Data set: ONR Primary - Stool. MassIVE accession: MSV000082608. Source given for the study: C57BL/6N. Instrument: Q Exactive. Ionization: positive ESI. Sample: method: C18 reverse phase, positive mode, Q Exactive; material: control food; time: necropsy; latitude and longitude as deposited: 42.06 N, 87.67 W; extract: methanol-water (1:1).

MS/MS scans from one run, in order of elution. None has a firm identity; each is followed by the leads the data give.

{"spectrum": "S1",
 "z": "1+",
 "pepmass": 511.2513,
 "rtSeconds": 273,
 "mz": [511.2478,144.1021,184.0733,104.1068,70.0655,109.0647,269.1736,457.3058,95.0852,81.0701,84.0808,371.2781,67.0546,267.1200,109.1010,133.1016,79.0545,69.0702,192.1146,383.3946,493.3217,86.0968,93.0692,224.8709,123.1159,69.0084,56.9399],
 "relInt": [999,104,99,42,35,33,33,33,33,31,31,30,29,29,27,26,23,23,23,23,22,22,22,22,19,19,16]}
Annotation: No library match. Formula: undetermined. Low-mass fragments fit 144.1021 C7H14NO2+, 109.0647 C7H9O+, 104.1068 C5H14NO+, 95.0852 C7H11+, 70.0655 C4H8N+.

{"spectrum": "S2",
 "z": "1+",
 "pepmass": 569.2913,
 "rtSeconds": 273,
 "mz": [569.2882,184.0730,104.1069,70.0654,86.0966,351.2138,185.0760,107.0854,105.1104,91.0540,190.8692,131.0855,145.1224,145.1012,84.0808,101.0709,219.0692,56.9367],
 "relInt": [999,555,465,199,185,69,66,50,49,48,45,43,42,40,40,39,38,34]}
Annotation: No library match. Formula: undetermined. Low-mass fragments fit 107.0854 C8H11+, 104.1069 C5H14NO+, 91.0540 C7H7+, 86.0966 C5H12N+, 70.0654 C4H8N+.

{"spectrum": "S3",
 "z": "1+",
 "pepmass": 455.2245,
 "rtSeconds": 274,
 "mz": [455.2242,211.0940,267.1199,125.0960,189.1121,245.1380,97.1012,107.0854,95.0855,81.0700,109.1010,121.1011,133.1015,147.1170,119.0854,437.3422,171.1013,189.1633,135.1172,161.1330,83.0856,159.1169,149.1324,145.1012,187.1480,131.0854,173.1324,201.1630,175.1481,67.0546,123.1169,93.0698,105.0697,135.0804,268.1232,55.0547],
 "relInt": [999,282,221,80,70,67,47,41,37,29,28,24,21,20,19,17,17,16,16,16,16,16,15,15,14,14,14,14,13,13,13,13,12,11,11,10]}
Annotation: Ion formula probably C21H36NaO9+.

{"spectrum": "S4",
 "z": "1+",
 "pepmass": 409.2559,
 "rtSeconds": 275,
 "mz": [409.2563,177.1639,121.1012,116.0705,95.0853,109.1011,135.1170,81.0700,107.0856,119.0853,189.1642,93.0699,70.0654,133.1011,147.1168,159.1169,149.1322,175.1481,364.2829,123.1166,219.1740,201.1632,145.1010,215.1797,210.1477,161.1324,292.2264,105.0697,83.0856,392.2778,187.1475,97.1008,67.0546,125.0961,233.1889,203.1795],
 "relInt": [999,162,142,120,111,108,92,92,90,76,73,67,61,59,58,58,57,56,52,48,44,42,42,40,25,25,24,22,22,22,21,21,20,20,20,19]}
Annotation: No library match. Formula: undetermined. Low-mass fragments fit 135.1170 C10H15+, 121.1012 C9H13+, 116.0705 C5H10NO2+, 109.1011 C8H13+, 95.0853 C7H11+.

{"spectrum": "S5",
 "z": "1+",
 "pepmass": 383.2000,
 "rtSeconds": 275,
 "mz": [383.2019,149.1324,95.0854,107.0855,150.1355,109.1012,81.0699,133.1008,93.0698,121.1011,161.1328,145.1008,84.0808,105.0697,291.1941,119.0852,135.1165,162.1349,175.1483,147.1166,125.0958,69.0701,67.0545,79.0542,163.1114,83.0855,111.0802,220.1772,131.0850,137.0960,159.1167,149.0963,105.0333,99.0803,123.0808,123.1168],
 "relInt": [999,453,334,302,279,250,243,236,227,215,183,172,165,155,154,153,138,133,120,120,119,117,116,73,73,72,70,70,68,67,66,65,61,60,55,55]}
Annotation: Ion formula probably C19H31N2O4S+. This ion alone may not settle the call. (p = 0.51)

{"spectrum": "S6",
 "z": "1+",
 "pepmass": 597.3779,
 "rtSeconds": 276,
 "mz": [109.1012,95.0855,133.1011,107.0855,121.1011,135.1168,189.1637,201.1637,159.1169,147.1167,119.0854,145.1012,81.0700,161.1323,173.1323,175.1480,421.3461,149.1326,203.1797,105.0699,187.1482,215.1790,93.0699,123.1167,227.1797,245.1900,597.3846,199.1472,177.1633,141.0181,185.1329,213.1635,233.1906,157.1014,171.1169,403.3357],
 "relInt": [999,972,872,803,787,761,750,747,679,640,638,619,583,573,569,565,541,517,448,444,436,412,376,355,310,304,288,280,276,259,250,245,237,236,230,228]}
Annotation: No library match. Formula: undetermined. Mass differences fit C6H8O6 to 421.3461. Low-mass fragments fit 133.1011 C10H13+, 121.1011 C9H13+, 109.1012 C8H13+, 107.0855 C8H11+, 95.0855 C7H11+.

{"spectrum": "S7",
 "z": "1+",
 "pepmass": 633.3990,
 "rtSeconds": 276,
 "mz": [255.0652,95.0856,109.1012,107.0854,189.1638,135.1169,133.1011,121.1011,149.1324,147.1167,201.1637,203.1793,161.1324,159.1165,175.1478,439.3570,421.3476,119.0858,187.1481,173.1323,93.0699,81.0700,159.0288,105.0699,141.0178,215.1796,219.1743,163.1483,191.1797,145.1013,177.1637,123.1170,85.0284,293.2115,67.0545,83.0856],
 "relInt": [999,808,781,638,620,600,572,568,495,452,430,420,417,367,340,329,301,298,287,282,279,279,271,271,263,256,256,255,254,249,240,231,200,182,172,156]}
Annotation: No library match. Formula: undetermined. Low-mass fragments fit 135.1169 C10H15+, 133.1011 C10H13+, 109.1012 C8H13+, 107.0854 C8H11+, 95.0856 C7H11+.

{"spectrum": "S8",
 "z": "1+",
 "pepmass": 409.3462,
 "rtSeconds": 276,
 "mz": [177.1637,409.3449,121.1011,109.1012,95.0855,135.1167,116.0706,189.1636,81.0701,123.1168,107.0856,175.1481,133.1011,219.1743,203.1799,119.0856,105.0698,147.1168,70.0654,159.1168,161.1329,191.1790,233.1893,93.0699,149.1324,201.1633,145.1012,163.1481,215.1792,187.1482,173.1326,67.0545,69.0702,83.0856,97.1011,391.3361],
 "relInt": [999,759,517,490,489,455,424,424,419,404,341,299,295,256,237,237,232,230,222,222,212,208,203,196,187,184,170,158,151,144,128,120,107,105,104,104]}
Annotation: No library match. Formula: undetermined. Mass differences fit H2O to 391.3361. Low-mass fragments fit 135.1167 C10H15+, 121.1011 C9H13+, 116.0706 C5H10NO2+, 109.1012 C8H13+, 95.0855 C7H11+.
